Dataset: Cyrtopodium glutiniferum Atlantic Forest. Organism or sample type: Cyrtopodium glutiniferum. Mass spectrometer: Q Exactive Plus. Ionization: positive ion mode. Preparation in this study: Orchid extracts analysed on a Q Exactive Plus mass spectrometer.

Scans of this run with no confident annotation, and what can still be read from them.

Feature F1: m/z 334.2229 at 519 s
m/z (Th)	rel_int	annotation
71.0499	0.239	C4H7O+
84.0815	0.797
105.0702	0.382	C8H9+
109.0654	0.517	C7H9O+
125.0968	0.361	C8H13O+
181.0867	0.438	C10H13O3+ (loss of C6H19NO3)
193.1230	0.298
235.1329	0.262
253.1451	1.000	C14H21O4+ (loss of C2H11NO2)
271.1546	0.585	C14H23O5+ (loss of C2H9NO)
275.1398	0.631
281.1751	0.327
289.1647	0.360
317.1580	0.267
ID: Best ion formula, uncertain: C16H32NO6+.

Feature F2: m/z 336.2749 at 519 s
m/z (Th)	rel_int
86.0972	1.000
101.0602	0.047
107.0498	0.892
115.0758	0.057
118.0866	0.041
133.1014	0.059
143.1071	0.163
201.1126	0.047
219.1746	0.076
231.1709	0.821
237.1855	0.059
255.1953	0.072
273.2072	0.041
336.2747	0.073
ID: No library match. Formula: undetermined. Fragments with one fitting formula: 133.1014 C10H13+, 115.0758 C6H11O2+, 107.0498 C7H7O+, 86.0972 C5H12N+.

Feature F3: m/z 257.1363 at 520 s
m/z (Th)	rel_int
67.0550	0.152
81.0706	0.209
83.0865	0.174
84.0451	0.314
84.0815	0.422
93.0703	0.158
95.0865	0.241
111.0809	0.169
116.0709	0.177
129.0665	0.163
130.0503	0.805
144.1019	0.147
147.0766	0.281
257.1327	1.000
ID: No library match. Formula: undetermined. Fragments with one fitting formula: 95.0865 C7H11+, 93.0703 C7H9+, 84.0815 C5H10N+, 84.0451 C4H6NO+, 81.0706 C6H9+, 67.0550 C5H7+.

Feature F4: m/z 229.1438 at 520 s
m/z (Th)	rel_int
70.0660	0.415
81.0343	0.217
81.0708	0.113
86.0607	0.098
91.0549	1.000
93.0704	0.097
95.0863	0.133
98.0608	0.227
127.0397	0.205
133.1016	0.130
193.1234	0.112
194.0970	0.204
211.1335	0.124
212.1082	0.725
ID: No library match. Formula: undetermined. Neutral losses: H2O to 211.1335, 2 H2O to 193.1234. Fragments with one fitting formula: 127.0397 C6H7O3+, 95.0863 C7H11+, 93.0704 C7H9+, 81.0708 C6H9+, 81.0343 C5H5O+, 70.0660 C4H8N+.

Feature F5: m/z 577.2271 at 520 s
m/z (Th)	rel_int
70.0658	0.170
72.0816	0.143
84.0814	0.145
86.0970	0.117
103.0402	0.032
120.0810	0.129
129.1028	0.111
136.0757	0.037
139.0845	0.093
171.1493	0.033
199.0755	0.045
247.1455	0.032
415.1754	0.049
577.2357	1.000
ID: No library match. Formula: undetermined. Neutral losses: C6H10O5 to 415.1754. Fragments with one fitting formula: 129.1028 C6H13N2O+, 120.0810 C8H10N+, 86.0970 C5H12N+, 84.0814 C5H10N+, 72.0816 C4H10N+, 70.0658 C4H8N+.

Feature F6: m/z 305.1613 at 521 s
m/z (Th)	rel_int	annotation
70.0659	0.120	C4H8N+
72.0819	0.042	C4H10N+
103.0549	0.102	C8H7+
112.0874	0.047	C5H10N3+ (loss of C10H11NO3)
114.1030	0.032
131.0496	1.000	C9H7O+ (loss of C6H14N4O2)
132.0530	0.069
158.0930	0.136	C6H12N3O2+ (loss of C9H9NO)
175.1198	0.064	C6H15N4O2+ (loss of C9H6O)
219.1747	0.082
246.1128	0.045
288.1338	0.053
305.1609	0.650	C15H21N4O3+ precursor
ID: [M+H]+ of C15H20N4O3; best candidate, uncertain: N=C(N)NCCCC(NC(=O)C=Cc1ccccc1)C(=O)O. Class: Carboxylic acids and derivatives.
Chance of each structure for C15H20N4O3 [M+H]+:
N=C(N)NCCCC(NC(=O)C=Cc1ccccc1)C(=O)O (0.64)
something else (0.36)

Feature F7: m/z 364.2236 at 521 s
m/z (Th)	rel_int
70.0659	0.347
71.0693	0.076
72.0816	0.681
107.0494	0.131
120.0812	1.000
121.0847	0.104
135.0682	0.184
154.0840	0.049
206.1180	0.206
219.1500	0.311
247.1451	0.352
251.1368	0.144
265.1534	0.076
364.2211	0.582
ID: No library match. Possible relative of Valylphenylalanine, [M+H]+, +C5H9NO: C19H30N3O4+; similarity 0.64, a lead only. Candidate ion formulas, none certain: C19H30N3O4+ (score 0.59, explains 69%). If right, neutral C19H29N3O4, [M+H]+. Under C19H30N3O4+: assigned ions: 247.1451 C14H19N2O2+, 219.1500 C13H19N2O+, 206.1180 C12H16NO2+, 154.0840 C3H12N3O4+, 120.0812 C8H10N+, 107.0494 C7H7O+, 72.0816 C4H10N+, 70.0659 C4H8N+.

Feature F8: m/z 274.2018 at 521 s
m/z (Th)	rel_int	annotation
67.0549	0.069	C5H7+
84.0815	0.804
93.0701	0.057	C7H9+ (loss of C7H19NO4)
95.0863	0.075	C7H11+ (loss of C7H17NO4)
102.0920	0.259
109.1013	0.052	C8H13+ (loss of C6H15NO4)
130.0658	0.251
130.0868	0.667
133.0651	0.075	C9H9O+ (loss of C5H19NO3)
169.0763	0.105
172.1125	1.000	C12H14N+ (loss of C2H14O4)
211.1231	0.113
229.1341	0.605
257.1293	0.398
ID: Ion formula C14H28NO4+; adduct and structure open. A better scan would help confirm this.

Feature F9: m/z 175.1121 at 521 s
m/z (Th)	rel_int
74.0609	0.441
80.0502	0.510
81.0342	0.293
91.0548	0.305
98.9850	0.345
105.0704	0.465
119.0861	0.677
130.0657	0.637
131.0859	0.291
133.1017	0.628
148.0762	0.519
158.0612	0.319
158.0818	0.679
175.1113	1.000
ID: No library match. Formula: undetermined. Neutral losses: C2H2O to 133.1017. Fragments with one fitting formula: 133.1017 C10H13+, 131.0859 C10H11+, 130.0657 C9H8N+, 119.0861 C9H11+, 105.0704 C8H9+, 91.0548 C7H7+, 81.0342 C5H5O+.

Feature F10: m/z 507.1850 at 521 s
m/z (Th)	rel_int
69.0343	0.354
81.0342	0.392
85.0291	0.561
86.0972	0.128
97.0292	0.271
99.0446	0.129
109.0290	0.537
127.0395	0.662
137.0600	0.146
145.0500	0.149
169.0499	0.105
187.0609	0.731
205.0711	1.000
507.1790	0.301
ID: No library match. Formula: undetermined. Fragments with one fitting formula: 145.0500 C6H9O4+, 127.0395 C6H7O3+, 109.0290 C6H5O2+, 99.0446 C5H7O2+, 97.0292 C5H5O2+, 86.0972 C5H12N+, 85.0291 C4H5O2+, 81.0342 C5H5O+, 69.0343 C4H5O+.

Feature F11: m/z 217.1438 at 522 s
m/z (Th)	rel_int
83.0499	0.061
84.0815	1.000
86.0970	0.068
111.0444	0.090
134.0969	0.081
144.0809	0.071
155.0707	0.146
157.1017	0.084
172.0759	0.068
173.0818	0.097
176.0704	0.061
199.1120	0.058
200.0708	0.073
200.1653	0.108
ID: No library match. Formula: undetermined. Fragments with one fitting formula: 173.0818 C8H13O4+, 134.0969 C9H12N+, 86.0970 C5H12N+, 84.0815 C5H10N+, 83.0499 C5H7O+.

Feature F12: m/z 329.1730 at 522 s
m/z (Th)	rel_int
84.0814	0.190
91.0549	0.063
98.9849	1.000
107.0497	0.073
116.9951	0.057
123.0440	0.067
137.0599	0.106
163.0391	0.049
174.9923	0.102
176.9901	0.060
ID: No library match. Formula: undetermined. Fragments with one fitting formula: 107.0497 C7H7O+, 91.0549 C7H7+, 84.0814 C5H10N+.

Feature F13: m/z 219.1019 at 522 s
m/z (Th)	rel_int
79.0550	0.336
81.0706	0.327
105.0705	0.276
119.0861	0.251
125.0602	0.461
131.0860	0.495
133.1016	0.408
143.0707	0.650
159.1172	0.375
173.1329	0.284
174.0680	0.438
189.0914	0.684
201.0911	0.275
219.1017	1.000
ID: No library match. Formula: undetermined. Neutral losses: H2O to 201.0911, CH2O to 189.0914, C3H2O3 to 133.1016. Fragments with one fitting formula: 159.1172 C12H15+, 133.1016 C10H13+, 131.0860 C10H11+, 125.0602 C7H9O2+, 119.0861 C9H11+, 105.0705 C8H9+, 81.0706 C6H9+, 79.0550 C6H7+.

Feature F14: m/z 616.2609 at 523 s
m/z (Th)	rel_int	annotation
93.0341	0.096	C6H5O+
106.0420	0.122	C7H6O+•
121.0653	0.170	C8H9O+
125.0602	0.071	C7H9O2+
149.0601	0.371	C9H9O2+
153.0917	0.121	C9H13O2+
161.0601	0.159	C10H9O2+
167.0705	0.087	C9H11O3+
177.0553	0.192	C10H9O3+
181.0864	0.222	C10H13O3+
191.0709	0.236	C11H11O3+
193.0864	0.296	C11H13O3+
209.0814	1.000	C11H13O4+
210.0846	0.125
ID: Tentatively COc1cc(C=CCO)cc(OC)c1OC(CO)C(O)c1cc(OC)c(OC2OC(CO)C(O)C(O)C2O)c(OC)c1 or a related isomer (C28H38O14, [M+NH4]+).

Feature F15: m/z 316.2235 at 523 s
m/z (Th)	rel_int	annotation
86.0972	1.000	C5H12N+
91.0551	0.255	C7H7+
93.0704	0.123	C7H9+
109.0289	0.168	C6H5O2+
121.0652	0.474	C8H9O+ (loss of C7H21N3O3)
132.1022	0.135	C6H14NO2+ (loss of C9H16N2O2)
137.0605	0.293	C8H9O2+ (loss of C7H21N3O2)
138.0916	0.328	C8H12NO+ (loss of C7H18N2O3)
157.1341	0.199	C8H17N2O+ (loss of C7H13NO3)
166.0864	0.341	C9H12NO2+ (loss of C6H18N2O2)
185.1292	0.351	C9H17N2O2+ (loss of C6H13NO2)
203.1396	0.157	C9H19N2O3+ (loss of C6H11NO)
253.1440	0.137
281.1027	0.206
ID: C15H30N3O4+; most likely C15H29N3O4 as [M+H]+. No structure assigned. A better scan would help confirm this.
Chance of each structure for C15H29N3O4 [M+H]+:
Leu-Ala-Leu, CC(C)CC(N)C(=O)NC(C)C(=O)NC(CC(C)C)C(=O)O (0.11)
something else (0.89)

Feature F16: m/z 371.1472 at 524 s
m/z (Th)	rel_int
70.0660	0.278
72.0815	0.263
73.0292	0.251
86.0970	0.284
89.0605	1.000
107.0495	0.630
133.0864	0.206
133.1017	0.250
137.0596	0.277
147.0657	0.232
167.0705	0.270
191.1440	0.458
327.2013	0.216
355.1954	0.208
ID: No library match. Formula: undetermined. Fragments with one fitting formula: 147.0657 C6H11O4+, 133.1017 C10H13+, 133.0864 C6H13O3+, 107.0495 C7H7O+, 89.0605 C4H9O2+, 86.0970 C5H12N+, 73.0292 C3H5O2+, 72.0815 C4H10N+.

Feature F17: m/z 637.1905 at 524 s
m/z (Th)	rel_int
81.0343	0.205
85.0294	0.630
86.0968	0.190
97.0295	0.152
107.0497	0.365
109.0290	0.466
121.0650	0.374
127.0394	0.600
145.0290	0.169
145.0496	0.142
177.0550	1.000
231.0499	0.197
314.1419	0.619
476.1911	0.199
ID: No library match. Formula: undetermined. Fragments with one fitting formula: 127.0394 C6H7O3+, 121.0650 C8H9O+, 109.0290 C6H5O2+, 107.0497 C7H7O+, 86.0968 C5H12N+, 81.0343 C5H5O+.

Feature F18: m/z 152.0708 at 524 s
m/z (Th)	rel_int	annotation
79.0550	0.276	C6H7+ (loss of C2H3NO2)
93.0706	0.824	C7H9+ (loss of CHNO2)
107.0498	0.239	C7H7O+ (loss of CH3NO)
107.0610	0.270
107.0861	0.487
108.0450	0.840	C6H6NO+ (loss of C2H4O)
111.0811	0.224
125.0714	0.905
126.0556	0.309	C6H8NO2+ (loss of C2H2)
134.0606	0.314	C8H8NO+ (loss of H2O)
135.0555	0.292
135.0807	0.226
135.0919	0.438
152.0709	1.000	C8H10NO2+ precursor
ID: Ion formula C8H10NO2+; adduct and structure open.

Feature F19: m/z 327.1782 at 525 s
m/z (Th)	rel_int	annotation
89.0603	0.189	C4H9O2+
98.9849	1.000
107.0495	0.091	C7H7O+
131.0495	0.085	C9H7O+ (loss of C6H21NaO5)
137.0601	0.741	C8H9O2+ (loss of C7H19NaO4)
149.0602	0.086	C9H9O2+ (loss of C6H19NaO4)
151.0391	0.070	C8H7O3+ (loss of C7H21NaO3)
163.0758	0.061	C10H11O2+ (loss of C5H17NaO4)
174.9924	0.143
191.0578	0.064
251.0006	0.100
283.1758	0.092
311.1710	0.062
327.1774	0.295	C15H28NaO6+ precursor
ID: Best ion formula, uncertain: C15H28NaO6+. The call may need more than this one scan.

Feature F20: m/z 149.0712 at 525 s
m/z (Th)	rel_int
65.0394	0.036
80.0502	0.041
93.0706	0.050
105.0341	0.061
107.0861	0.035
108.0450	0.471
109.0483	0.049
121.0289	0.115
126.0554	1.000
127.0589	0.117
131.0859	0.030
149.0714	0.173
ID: Best ion formula, uncertain: C8H9N2O+. Much of the strong signal is not assigned to this ion.

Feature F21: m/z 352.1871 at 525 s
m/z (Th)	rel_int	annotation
86.0971	0.113	C5H12N+
87.0560	0.098	C3H7N2O+
107.0498	1.000	C7H7O+
137.0603	0.263	C8H9O2+
140.1073	0.172	C8H14NO+
141.1018	0.147
166.0865	0.190	C9H12NO2+ (loss of C8H14N2O3)
187.1080	0.158	C8H15N2O3+ (loss of C9H11NO2)
191.0710	0.182	C11H11O3+ (loss of C6H15N3O2)
191.1437	0.110	C13H19O+ (loss of C4H7N3O4)
212.0926	0.165	C10H14NO4+ (loss of C7H12N2O)
229.1190	0.147	C10H17N2O4+ (loss of C7H9NO)
246.1464	0.613	C10H20N3O4+ (loss of C7H6O)
352.1873	0.241	C17H26N3O5+ precursor
ID: C17H26N3O5+; most likely C17H25N3O5 as [M+H]+. No structure assigned. Class: Carboxylic acids and derivatives.

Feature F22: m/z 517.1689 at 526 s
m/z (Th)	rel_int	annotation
84.0813	0.012
86.0972	0.015
205.0476	0.392	C9H10NaO4+
206.0509	0.039
218.0559	0.013
293.1002	0.044	C13H18NaO6+
307.1156	0.034
517.1689	1.000	C24H30NaO11+ precursor
ID: C24H30NaO11+; most likely C24H30O11 as [M+Na]+. No structure assigned.

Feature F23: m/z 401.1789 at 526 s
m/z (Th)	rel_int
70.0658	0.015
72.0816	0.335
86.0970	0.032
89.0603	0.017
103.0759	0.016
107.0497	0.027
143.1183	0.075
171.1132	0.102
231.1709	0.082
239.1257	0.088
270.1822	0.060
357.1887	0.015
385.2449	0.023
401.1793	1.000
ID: Best ion formula, uncertain: C17H30NaO9+. Another ion of the same compound would help confirm this.

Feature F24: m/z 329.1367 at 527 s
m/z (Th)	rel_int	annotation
72.0816	0.626
85.0292	0.157	C4H5O2+
89.1081	0.660
93.0703	0.071	C7H9+
98.9849	1.000	C2H4KO2+
107.0862	0.498	C8H11+
121.1018	0.127	C9H13+
167.1071	0.867	C10H15O2+ (loss of C4H11KO4)
168.1105	0.102
174.9923	0.127
176.9893	0.074
241.0865	0.772
242.0901	0.108
329.1375	0.203	C14H26KO6+ precursor
ID: C14H26KO6+; most likely C14H26O6 as [M+K]+. No structure assigned. Another ion of the same compound would help confirm this.

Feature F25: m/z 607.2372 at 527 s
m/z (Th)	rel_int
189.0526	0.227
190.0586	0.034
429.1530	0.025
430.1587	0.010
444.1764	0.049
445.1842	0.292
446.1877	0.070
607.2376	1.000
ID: C28H40NaO13+; most likely C28H40O13 as [M+Na]+. No structure assigned.

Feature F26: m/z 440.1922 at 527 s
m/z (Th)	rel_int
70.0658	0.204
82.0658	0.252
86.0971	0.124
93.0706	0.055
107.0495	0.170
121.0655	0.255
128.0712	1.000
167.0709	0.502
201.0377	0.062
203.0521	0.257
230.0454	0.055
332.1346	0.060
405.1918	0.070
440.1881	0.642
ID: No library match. Formula: undetermined. Fragments with one fitting formula: 128.0712 C6H10NO2+, 121.0655 C8H9O+, 107.0495 C7H7O+, 93.0706 C7H9+, 86.0971 C5H12N+, 82.0658 C5H8N+, 70.0658 C4H8N+.

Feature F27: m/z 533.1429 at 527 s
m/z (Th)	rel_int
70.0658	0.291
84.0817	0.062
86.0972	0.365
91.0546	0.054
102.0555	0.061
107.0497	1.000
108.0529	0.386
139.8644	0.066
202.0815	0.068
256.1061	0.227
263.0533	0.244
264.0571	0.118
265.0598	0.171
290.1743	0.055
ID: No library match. Formula: undetermined. Fragments with one fitting formula: 107.0497 C7H7O+, 102.0555 C4H8NO2+, 91.0546 C7H7+, 86.0972 C5H12N+, 84.0817 C5H10N+, 70.0658 C4H8N+.

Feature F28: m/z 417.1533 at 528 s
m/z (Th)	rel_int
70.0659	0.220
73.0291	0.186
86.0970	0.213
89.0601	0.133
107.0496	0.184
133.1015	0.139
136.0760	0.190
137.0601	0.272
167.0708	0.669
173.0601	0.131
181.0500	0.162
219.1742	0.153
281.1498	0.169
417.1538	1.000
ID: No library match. Formula: undetermined. Fragments with one fitting formula: 136.0760 C8H10NO+, 133.1015 C10H13+, 107.0496 C7H7O+, 89.0601 C4H9O2+, 86.0970 C5H12N+, 73.0291 C3H5O2+, 70.0659 C4H8N+.

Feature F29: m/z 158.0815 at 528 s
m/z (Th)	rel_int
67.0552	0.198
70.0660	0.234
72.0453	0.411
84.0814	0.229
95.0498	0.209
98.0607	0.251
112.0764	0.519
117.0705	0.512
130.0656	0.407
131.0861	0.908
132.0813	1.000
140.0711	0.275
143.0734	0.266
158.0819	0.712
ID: C7H12NO3+; most likely C7H11NO3 as [M+H]+. No structure assigned.
